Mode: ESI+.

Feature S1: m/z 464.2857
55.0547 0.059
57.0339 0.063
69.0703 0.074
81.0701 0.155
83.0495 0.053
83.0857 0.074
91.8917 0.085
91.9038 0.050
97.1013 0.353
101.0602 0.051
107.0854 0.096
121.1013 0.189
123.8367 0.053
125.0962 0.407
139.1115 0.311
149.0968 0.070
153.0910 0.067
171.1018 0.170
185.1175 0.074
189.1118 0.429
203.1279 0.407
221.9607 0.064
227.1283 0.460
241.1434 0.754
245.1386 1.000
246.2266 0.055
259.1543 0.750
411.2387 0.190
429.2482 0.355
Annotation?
Tentative composition C22H42NO9+. Eluted at 4.2 min.
Assigned peaks: 55.0547: C4H7+ | 57.0339: C3H5O+ | 69.0703: C5H9+ | 81.0701: C6H9+ | 83.0495: C5H7O+ | 83.0857: C6H11+ | 97.1013: C7H13+ | 101.0602: C5H9O2+ | 107.0854: C8H11+ | 121.1013: C9H13+ | 125.0962: C8H13O+ | 139.1115: C9H15O+ | 149.0968: C10H13O+ | 153.0910: C9H13O2+ | 171.1018: C9H15O3+ | 185.1175: C10H17O3+ | 189.1118: C9H17O4+ | 203.1279: C10H19O4+ | 227.1283: C12H19O4+ | 241.1434: C13H21O4+ | 245.1386: C12H21O5+ | 259.1543: C13H23O5+ | 411.2387: C22H35O7+ loss of 2 H2O + NH3 | 429.2482: C22H37O8+ loss of H2O + NH3

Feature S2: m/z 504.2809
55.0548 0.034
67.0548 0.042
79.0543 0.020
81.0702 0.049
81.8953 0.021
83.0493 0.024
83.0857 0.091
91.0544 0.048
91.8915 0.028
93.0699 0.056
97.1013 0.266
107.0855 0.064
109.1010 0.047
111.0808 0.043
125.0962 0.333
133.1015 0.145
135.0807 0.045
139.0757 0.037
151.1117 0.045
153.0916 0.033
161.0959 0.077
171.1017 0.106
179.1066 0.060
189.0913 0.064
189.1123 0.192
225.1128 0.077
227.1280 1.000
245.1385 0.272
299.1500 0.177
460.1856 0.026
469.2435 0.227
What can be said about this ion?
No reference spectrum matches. Candidate ion formulas, none certain: C24H42NO10+ (score 0.86, explains 100%). If right, neutral C24H38O10, [M+NH4]+. Assuming C24H42NO10+: main product ions: 469.2435 C24H37O9+, 299.1500 C15H23O6+, 245.1385 C12H21O5+, 227.1280 C12H19O4+, 225.1128 C12H17O4+, 189.1123 C9H17O4+, 189.0913 C12H13O2+, 179.1066 C11H15O2+, 171.1017 C9H15O3+, 161.0959 C11H13O+, 151.1117 C10H15O+, 135.0807 C9H11O+, 133.1015 C10H13+, 125.0962 C8H13O+, 111.0808 C7H11O+, 109.1010 C8H13+, 107.0855 C8H11+, 97.1013 C7H13+, 93.0699 C7H9+, 91.0544 C7H7+, 83.0857 C6H11+, 81.0702 C6H9+, 67.0548 C5H7+. Mass differences fit H2O + NH3 to 469.2435. Eluted at 4.2 min.

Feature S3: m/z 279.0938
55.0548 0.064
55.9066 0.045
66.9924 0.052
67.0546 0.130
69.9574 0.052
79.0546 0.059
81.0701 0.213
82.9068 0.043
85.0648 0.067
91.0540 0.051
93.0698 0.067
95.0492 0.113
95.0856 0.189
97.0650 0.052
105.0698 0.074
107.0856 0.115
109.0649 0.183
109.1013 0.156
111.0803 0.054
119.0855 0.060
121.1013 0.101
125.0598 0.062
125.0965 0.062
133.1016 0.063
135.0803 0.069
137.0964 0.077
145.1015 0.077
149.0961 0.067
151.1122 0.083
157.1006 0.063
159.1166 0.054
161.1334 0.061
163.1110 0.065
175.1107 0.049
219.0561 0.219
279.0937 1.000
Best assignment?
Ion formula C18H16OP+; adduct and structure open. A better scan would help confirm this. Eluted at 4.2 min.

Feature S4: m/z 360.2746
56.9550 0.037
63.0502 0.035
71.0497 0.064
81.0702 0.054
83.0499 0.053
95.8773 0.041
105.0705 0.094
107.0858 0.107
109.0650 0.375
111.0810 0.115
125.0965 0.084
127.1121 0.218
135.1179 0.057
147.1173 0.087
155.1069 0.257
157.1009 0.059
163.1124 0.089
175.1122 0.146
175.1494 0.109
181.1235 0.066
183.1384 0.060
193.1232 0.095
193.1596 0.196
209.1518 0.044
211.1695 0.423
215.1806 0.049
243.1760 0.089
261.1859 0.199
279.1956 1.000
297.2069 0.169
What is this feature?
Tentative composition C19H38NO5+. The call may need more than this one scan. Estimated probability 0.66. Eluted at 4.2 min.
Assigned peaks: 71.0497: C4H7O+ | 81.0702: C6H9+ | 83.0499: C5H7O+ | 105.0705: C8H9+ | 107.0858: C8H11+ | 109.0650: C7H9O+ | 111.0810: C7H11O+ | 125.0965: C8H13O+ | 127.1121: C8H15O+ | 135.1179: C10H15+ | 147.1173: C11H15+ | 155.1069: C9H15O2+ | 157.1009: C12H13+ | 163.1124: C11H15O+ loss of C8H23NO4 | 175.1122: C12H15O+ loss of C7H23NO4 | 181.1235: C11H17O2+ loss of C8H21NO3 | 183.1384: C11H19O2+ loss of C8H19NO3 | 193.1232: C12H17O2+ loss of C7H21NO3 | 193.1596: C13H21O+ loss of C6H17NO4 | 211.1695: C13H23O2+ loss of C6H15NO3 | 215.1806: C16H23+ loss of C3H15NO5 | 261.1859: C17H25O2+ loss of C2H13NO3 | 279.1956: C17H27O3+ loss of C2H11NO2 | 297.2069: C17H29O4+ loss of C2H9NO

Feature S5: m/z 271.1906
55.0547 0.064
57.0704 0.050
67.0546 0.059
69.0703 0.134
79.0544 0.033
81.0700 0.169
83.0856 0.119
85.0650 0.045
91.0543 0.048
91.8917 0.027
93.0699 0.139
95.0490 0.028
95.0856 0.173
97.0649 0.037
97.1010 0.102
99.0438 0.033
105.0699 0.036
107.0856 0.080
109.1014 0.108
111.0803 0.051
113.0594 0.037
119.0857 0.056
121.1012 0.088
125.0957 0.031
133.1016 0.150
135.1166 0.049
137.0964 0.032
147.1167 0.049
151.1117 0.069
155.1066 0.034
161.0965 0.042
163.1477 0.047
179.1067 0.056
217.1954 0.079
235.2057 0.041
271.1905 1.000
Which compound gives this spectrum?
Likely formula C15H26O4 ([M+H]+, ion C15H27O4+). Estimated probability 0.85. Eluted at 4.3 min.
Ranked candidates for C15H26O4 [M+H]+: Ethylene brassylate, O=C1CCCCCCCCCCCC(=O)OCCO1 0.40 | methyl 12-acetyloxydodec-10-enoate, COC(=O)CCCCCCCCC=CCOC(C)=O 0.08 | 1,6-dioxacycloheptadecane-7,17-dione, O=C1CCCCCCCCCC(=O)OCCCCO1 0.08 | none of these 0.44
Assigned peaks: 55.0547: C4H7+ | 57.0704: C4H9+ | 67.0546: C5H7+ | 69.0703: C5H9+ | 79.0544: C6H7+ loss of C9H20O4 | 81.0700: C6H9+ loss of C9H18O4 | 83.0856: C6H11+ loss of C9H16O4 | 85.0650: C5H9O+ loss of C10H18O3 | 91.0543: C7H7+ loss of C8H20O4 | 93.0699: C7H9+ loss of C8H18O4 | 95.0490: C6H7O+ loss of C9H20O3 | 95.0856: C7H11+ loss of C8H16O4 | 97.0649: C6H9O+ loss of C9H18O3 | 97.1010: C7H13+ loss of C8H14O4 | 99.0438: C5H7O2+ loss of C10H20O2 | 105.0699: C8H9+ loss of C7H18O4 | 107.0856: C8H11+ loss of C7H16O4 | 109.1014: C8H13+ loss of C7H14O4 | 111.0803: C7H11O+ loss of C8H16O3 | 113.0594: C6H9O2+ loss of C9H18O2 | 119.0857: C9H11+ loss of C6H16O4 | 121.1012: C9H13+ loss of C6H14O4 | 125.0957: C8H13O+ loss of C7H14O3 | 133.1016: C10H13+ loss of C5H14O4 | 135.1166: C10H15+ loss of C5H12O4 | 137.0964: C9H13O+ loss of C6H14O3 | 147.1167: C11H15+ loss of C4H12O4 | 151.1117: C10H15O+ loss of C5H12O3 | 155.1066: C9H15O2+ loss of C6H12O2 | 163.1477: C12H19+ loss of C3H8O4 | 271.1905: precursor

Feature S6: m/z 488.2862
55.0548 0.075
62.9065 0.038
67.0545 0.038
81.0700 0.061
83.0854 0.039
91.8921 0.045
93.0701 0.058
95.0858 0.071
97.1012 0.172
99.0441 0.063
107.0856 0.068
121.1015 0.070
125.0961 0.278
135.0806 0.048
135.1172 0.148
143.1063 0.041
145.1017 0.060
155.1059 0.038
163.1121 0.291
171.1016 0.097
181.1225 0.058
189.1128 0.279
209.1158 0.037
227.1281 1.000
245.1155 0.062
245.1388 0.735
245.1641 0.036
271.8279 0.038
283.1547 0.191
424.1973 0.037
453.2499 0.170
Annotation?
Tentative composition C24H42NO9+. Another ion of the same compound would help confirm this. Estimated probability 0.65. Eluted at 4.3 min.
Assigned peaks: 55.0548: C4H7+ | 81.0700: C6H9+ | 93.0701: C7H9+ | 95.0858: C7H11+ | 97.1012: C7H13+ | 99.0441: C5H7O2+ | 107.0856: C8H11+ | 121.1015: C9H13+ | 125.0961: C8H13O+ | 135.0806: C9H11O+ | 135.1172: C10H15+ | 143.1063: C8H15O2+ | 145.1017: C11H13+ | 163.1121: C11H15O+ | 171.1016: C9H15O3+ | 181.1225: C11H17O2+ | 189.1128: C9H17O4+ | 227.1281: C12H19O4+ | 245.1388: C12H21O5+ | 283.1547: C15H23O5+ | 453.2499: C24H37O8+ loss of H2O + NH3

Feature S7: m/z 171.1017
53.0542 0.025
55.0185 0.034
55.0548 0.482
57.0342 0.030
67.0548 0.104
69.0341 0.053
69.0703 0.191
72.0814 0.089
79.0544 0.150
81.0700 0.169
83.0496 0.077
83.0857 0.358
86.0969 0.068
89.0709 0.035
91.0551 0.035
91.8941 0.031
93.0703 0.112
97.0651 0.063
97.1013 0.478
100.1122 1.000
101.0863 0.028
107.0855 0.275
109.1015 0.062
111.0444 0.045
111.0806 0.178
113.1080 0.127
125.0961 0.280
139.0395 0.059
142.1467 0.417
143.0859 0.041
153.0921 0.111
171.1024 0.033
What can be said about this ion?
Likely formula C9H14O3 ([M+H]+, ion C9H15O3+). Estimated probability 0.78. Eluted at 4.3 min.
Assigned peaks: 55.0548: C4H7+ loss of C5H8O3 | 67.0548: C5H7+ loss of C4H8O3 | 69.0341: C4H5O+ loss of C5H10O2 | 69.0703: C5H9+ loss of C4H6O3 | 79.0544: C6H7+ loss of C3H8O3 | 81.0700: C6H9+ loss of C3H6O3 | 83.0496: C5H7O+ loss of C4H8O2 | 83.0857: C6H11+ loss of C3H4O3 | 93.0703: C7H9+ loss of C2H6O3 | 97.0651: C6H9O+ loss of C3H6O2 | 97.1013: C7H13+ loss of C2H2O3 | 107.0855: C8H11+ loss of CH2O2 + H2O | 109.1015: C8H13+ loss of CH2O3 | 111.0444: C6H7O2+ loss of C3H8O | 111.0806: C7H11O+ loss of C2H4O2 | 125.0961: C8H13O+ loss of CH2O2 | 153.0921: C9H13O2+ loss of H2O | 171.1024: precursor

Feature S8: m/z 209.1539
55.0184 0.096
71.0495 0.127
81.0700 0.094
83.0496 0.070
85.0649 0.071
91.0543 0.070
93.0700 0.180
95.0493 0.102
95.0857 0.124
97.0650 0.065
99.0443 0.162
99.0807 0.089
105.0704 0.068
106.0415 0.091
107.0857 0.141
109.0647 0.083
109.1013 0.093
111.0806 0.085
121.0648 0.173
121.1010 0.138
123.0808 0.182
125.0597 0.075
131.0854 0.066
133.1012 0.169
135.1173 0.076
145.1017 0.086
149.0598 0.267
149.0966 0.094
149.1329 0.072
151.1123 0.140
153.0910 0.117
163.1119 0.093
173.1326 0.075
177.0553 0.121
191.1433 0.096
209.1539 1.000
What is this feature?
Ion formula C13H21O2+; adduct and structure open. Estimated probability 1.00. Eluted at 4.4 min.
Assigned peaks: 55.0184: C3H3O+ loss of C10H18O | 71.0495: C4H7O+ loss of C9H14O | 81.0700: C6H9+ loss of C7H12O2 | 83.0496: C5H7O+ loss of C8H14O | 85.0649: C5H9O+ loss of C8H12O | 91.0543: C7H7+ loss of C6H14O2 | 93.0700: C7H9+ loss of C6H12O2 | 95.0493: C6H7O+ loss of C7H14O | 95.0857: C7H11+ loss of C6H10O2 | 97.0650: C6H9O+ loss of C7H12O | 99.0443: C5H7O2+ loss of C8H14 | 99.0807: C6H11O+ loss of C7H10O | 105.0704: C8H9+ loss of C5H12O2 | 106.0415: C7H6O+• | 107.0857: C8H11+ loss of C5H10O2 | 109.0647: C7H9O+ loss of C6H12O | 109.1013: C8H13+ loss of C5H8O2 | 111.0806: C7H11O+ loss of C6H10O | 121.0648: C8H9O+ loss of C5H12O | 121.1010: C9H13+ loss of C4H8O2 | 123.0808: C8H11O+ loss of C5H10O | 125.0597: C7H9O2+ loss of C6H12 | 131.0854: C10H11+ loss of C3H10O2 | 133.1012: C10H13+ loss of C3H8O2 | 135.1173: C10H15+ loss of C3H6O2 | 145.1017: C11H13+ loss of C2H8O2 | 149.0966: C10H13O+ loss of C3H8O | 149.1329: C11H17+ loss of C2H4O2 | 151.1123: C10H15O+ loss of C3H6O | 153.0910: C9H13O2+ loss of C4H8 | 163.1119: C11H15O+ loss of C2H6O | 173.1326: C13H17+ loss of 2 H2O | 191.1433: C13H19O+ loss of H2O | 209.1539: precursor

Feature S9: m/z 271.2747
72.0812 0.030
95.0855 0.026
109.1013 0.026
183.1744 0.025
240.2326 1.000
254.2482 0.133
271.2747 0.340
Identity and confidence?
[M+H]+ of C16H34N2O; a weak lead is N-[3-(methylamino)propyl]dodecanamide, CCCCCCCCCCCC(=O)NCCCNC or something close to it. Estimated probability 0.67. Eluted at 4.4 min.
Ranked candidates for C16H34N2O [M+H]+: N-[3-(methylamino)propyl]dodecanamide, CCCCCCCCCCCC(=O)NCCCNC 0.67 | none of these 0.33
Assigned peaks: 240.2326: C15H30NO+ loss of CH5N | 254.2482: C16H32NO+ loss of NH3 | 271.2747: precursor

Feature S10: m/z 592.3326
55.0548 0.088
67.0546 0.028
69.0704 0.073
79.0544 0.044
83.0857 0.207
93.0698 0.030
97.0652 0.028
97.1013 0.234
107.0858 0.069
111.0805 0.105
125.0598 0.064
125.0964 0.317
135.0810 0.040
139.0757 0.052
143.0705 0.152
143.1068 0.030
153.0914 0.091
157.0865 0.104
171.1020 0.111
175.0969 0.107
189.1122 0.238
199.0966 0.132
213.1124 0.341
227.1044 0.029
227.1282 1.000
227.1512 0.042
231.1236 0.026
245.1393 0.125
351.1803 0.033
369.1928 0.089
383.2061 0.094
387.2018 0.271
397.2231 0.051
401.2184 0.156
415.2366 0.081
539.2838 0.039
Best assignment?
Tentative composition C28H50NO12+. Eluted at 4.4 min.
Assigned peaks: 55.0548: C4H7+ | 69.0704: C5H9+ | 79.0544: C6H7+ | 83.0857: C6H11+ | 97.1013: C7H13+ | 107.0858: C8H11+ | 111.0805: C7H11O+ | 125.0598: C7H9O2+ | 125.0964: C8H13O+ | 135.0810: C9H11O+ | 139.0757: C8H11O2+ | 143.0705: C7H11O3+ | 153.0914: C9H13O2+ | 157.0865: C8H13O3+ | 171.1020: C9H15O3+ | 175.0969: C8H15O4+ | 189.1122: C9H17O4+ | 199.0966: C10H15O4+ | 213.1124: C11H17O4+ | 227.1282: C12H19O4+ | 245.1393: C12H21O5+ | 383.2061: C20H31O7+ | 387.2018: C19H31O8+ | 397.2231: C21H33O7+ loss of C7H17NO5 | 401.2184: C20H33O8+ loss of C8H17NO4

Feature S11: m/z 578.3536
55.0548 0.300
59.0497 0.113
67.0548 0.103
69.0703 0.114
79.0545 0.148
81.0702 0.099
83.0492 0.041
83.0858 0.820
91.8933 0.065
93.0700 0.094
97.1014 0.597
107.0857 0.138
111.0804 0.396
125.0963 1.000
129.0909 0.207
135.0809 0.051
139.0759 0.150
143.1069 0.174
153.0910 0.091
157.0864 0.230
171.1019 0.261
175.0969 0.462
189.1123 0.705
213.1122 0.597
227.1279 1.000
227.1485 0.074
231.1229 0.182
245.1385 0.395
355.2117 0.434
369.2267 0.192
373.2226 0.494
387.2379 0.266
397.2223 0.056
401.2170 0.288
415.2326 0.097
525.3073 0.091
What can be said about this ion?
Tentative composition C28H52NO11+. Eluted at 4.5 min.
Assigned peaks: 55.0548: C4H7+ | 59.0497: C3H7O+ | 67.0548: C5H7+ | 69.0703: C5H9+ | 79.0545: C6H7+ | 81.0702: C6H9+ | 83.0492: C5H7O+ | 83.0858: C6H11+ | 93.0700: C7H9+ | 97.1014: C7H13+ | 107.0857: C8H11+ | 111.0804: C7H11O+ | 125.0963: C8H13O+ | 129.0909: C7H13O2+ | 135.0809: C9H11O+ | 139.0759: C8H11O2+ | 143.1069: C8H15O2+ | 153.0910: C9H13O2+ | 157.0864: C8H13O3+ | 171.1019: C9H15O3+ | 175.0969: C8H15O4+ | 189.1123: C9H17O4+ | 213.1122: C11H17O4+ | 227.1279: C12H19O4+ | 231.1229: C11H19O5+ | 245.1385: C12H21O5+ | 355.2117: C19H31O6+ | 369.2267: C20H33O6+ | 373.2226: C19H33O7+ | 387.2379: C20H35O7+ loss of C8H17NO4 | 401.2170: C20H33O8+ loss of C8H19NO3 | 415.2326: C21H35O8+ loss of C7H17NO3 | 525.3073: C28H45O9+ loss of 2 H2O + NH3

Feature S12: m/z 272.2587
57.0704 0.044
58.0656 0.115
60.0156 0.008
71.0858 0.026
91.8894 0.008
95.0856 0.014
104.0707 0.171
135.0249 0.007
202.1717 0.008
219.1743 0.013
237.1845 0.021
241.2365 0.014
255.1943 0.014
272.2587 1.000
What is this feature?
Likely 2-(Dodecyldimethylammonio)acetate, CCCCCCCCCCCC[N+](C)(C)CC(=O)[O-] or a close isomer (C16H33NO2, [M+H]+). Estimated probability 0.81. Eluted at 4.5 min.
Ranked candidates for C16H33NO2 [M+H]+: 2-(Dodecyldimethylammonio)acetate, CCCCCCCCCCCC[N+](C)(C)CC(=O)[O-] 0.81 | none of these 0.19
Assigned peaks: 57.0704: C4H9+ | 58.0656: C3H8N+ | 71.0858: C5H11+ | 95.0856: C7H11+ loss of C9H23NO2 | 104.0707: C4H10NO2+ loss of C12H24 | 272.2587: precursor

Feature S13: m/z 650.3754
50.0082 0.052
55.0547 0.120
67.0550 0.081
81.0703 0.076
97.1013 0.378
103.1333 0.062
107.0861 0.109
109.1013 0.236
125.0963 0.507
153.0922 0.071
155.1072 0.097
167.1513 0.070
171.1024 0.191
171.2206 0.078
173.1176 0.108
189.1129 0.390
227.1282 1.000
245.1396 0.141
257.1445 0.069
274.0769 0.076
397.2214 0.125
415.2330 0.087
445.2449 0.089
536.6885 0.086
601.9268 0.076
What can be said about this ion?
Tentative composition C31H56NO13+. Eluted at 4.5 min.
Assigned peaks: 55.0547: C4H7+ | 67.0550: C5H7+ | 81.0703: C6H9+ | 97.1013: C7H13+ | 107.0861: C8H11+ | 109.1013: C8H13+ | 125.0963: C8H13O+ | 155.1072: C9H15O2+ | 171.1024: C9H15O3+ | 173.1176: C9H17O3+ | 189.1129: C9H17O4+ | 227.1282: C12H19O4+ | 245.1396: C12H21O5+ | 274.0769: C7H16NO10+ | 397.2214: C21H33O7+ | 415.2330: C21H35O8+ | 445.2449: C22H37O9+

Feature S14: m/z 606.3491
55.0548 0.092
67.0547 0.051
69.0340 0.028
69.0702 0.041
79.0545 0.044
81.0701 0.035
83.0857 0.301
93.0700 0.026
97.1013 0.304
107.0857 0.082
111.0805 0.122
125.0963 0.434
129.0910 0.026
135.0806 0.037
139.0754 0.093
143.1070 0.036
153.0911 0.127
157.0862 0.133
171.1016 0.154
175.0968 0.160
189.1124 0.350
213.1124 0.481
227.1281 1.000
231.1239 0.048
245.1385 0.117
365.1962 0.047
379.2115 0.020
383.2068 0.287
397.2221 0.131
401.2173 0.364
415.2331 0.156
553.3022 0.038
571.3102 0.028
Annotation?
Tentative composition C29H52NO12+. Eluted at 4.6 min.
Assigned peaks: 55.0548: C4H7+ | 67.0547: C5H7+ | 69.0702: C5H9+ | 79.0545: C6H7+ | 83.0857: C6H11+ | 97.1013: C7H13+ | 107.0857: C8H11+ | 111.0805: C7H11O+ | 125.0963: C8H13O+ | 139.0754: C8H11O2+ | 153.0911: C9H13O2+ | 157.0862: C8H13O3+ | 171.1016: C9H15O3+ | 175.0968: C8H15O4+ | 189.1124: C9H17O4+ | 213.1124: C11H17O4+ | 227.1281: C12H19O4+ | 231.1239: C11H19O5+ | 245.1385: C12H21O5+ | 383.2068: C20H31O7+ | 397.2221: C21H33O7+ | 401.2173: C20H33O8+ | 415.2331: C21H35O8+ loss of C8H17NO4

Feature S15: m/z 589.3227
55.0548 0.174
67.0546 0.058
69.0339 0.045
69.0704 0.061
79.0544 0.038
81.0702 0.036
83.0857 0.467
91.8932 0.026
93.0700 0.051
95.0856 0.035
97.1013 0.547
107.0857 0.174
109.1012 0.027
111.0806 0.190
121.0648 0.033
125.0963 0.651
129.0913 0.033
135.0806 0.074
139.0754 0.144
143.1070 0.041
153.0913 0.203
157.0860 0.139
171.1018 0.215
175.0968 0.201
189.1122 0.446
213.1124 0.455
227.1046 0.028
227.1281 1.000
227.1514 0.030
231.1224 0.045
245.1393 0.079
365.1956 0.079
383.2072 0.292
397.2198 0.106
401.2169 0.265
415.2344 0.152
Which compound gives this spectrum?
Tentative composition C29H49O12+. Eluted at 4.6 min.
Assigned peaks: 55.0548: C4H7+ | 67.0546: C5H7+ | 69.0339: C4H5O+ | 69.0704: C5H9+ | 83.0857: C6H11+ | 93.0700: C7H9+ | 97.1013: C7H13+ | 107.0857: C8H11+ | 111.0806: C7H11O+ | 125.0963: C8H13O+ | 135.0806: C9H11O+ | 139.0754: C8H11O2+ | 143.1070: C8H15O2+ | 153.0913: C9H13O2+ | 157.0860: C8H13O3+ | 171.1018: C9H15O3+ | 175.0968: C8H15O4+ | 189.1122: C9H17O4+ | 213.1124: C11H17O4+ | 227.1281: C12H19O4+ | 231.1224: C11H19O5+ | 245.1393: C12H21O5+ | 365.1956: C20H29O6+ | 383.2072: C20H31O7+ | 401.2169: C20H33O8+ loss of C9H16O4 | 415.2344: C21H35O8+ loss of C8H14O4

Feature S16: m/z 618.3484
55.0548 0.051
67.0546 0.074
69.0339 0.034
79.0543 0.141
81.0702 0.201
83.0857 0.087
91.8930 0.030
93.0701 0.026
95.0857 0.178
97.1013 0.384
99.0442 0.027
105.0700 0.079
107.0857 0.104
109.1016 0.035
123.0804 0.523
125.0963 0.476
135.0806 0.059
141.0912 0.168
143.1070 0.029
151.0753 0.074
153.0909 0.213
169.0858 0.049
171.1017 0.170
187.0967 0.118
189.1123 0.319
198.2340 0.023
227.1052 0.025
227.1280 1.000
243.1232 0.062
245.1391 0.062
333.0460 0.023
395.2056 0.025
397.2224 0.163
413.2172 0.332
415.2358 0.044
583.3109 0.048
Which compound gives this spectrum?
Tentative composition C30H52NO12+. Another ion of the same compound would help confirm this. Estimated probability 0.69. Eluted at 4.6 min.
Assigned peaks: 55.0548: C4H7+ | 67.0546: C5H7+ | 79.0543: C6H7+ | 81.0702: C6H9+ | 83.0857: C6H11+ | 95.0857: C7H11+ | 97.1013: C7H13+ | 105.0700: C8H9+ | 107.0857: C8H11+ | 123.0804: C8H11O+ | 125.0963: C8H13O+ | 135.0806: C9H11O+ | 141.0912: C8H13O2+ | 151.0753: C9H11O2+ | 153.0909: C9H13O2+ | 169.0858: C9H13O3+ | 171.1017: C9H15O3+ | 187.0967: C9H15O4+ | 189.1123: C9H17O4+ | 227.1280: C12H19O4+ | 243.1232: C12H19O5+ | 245.1391: C12H21O5+ | 397.2224: C21H33O7+ | 413.2172: C21H33O8+ | 583.3109: C30H47O11+ loss of H2O + NH3

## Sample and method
Organism or sample type: Homo sapiens
Acquired on: Q Exactive
Sample metadata: material: skin swab
Title: Pharm vs Control Skin study
